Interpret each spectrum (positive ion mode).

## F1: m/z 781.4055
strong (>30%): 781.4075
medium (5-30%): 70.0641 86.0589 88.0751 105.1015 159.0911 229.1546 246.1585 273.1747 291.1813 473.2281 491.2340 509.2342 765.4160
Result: Small ions: 159.0911 C10H11N2+, 105.1015 C4H13N2O+, 88.0751 C4H10NO+, 86.0589 C4H8NO+, 70.0641 C4H8N+. Often a marker: 159.0911 (tryptophan immonium), 70.0641 (proline immonium); isomers are possible. Observed at 330 s.

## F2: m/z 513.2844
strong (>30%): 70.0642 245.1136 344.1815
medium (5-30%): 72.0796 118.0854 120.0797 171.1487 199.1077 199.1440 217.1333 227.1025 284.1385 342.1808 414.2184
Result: Small ions: 171.1487 C9H19N2O+, 118.0854 C5H12NO2+, 72.0796 C4H10N+, 70.0642 C4H8N+. Often a marker: 70.0642 (proline immonium); isomers are possible. Observed at 331 s.

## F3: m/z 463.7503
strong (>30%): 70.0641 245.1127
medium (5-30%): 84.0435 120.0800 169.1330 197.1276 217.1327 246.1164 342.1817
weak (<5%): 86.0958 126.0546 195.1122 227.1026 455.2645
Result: Small ions: 169.1330 C9H17N2O+, 84.0435 C4H6NO+, 70.0641 C4H8N+. Often a marker: 70.0641 (proline immonium); isomers are possible. Observed at 331 s.

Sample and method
Species: Burkholderia
Instrument: impact
Preparation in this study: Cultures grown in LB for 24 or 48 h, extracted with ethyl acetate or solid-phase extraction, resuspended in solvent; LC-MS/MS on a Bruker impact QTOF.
Time: 48 h
Medium: LB
Strain: Burkholderia dolosa AU0645
Extract: solid-phase extraction
Project: Burkholderia trimethoprim LB
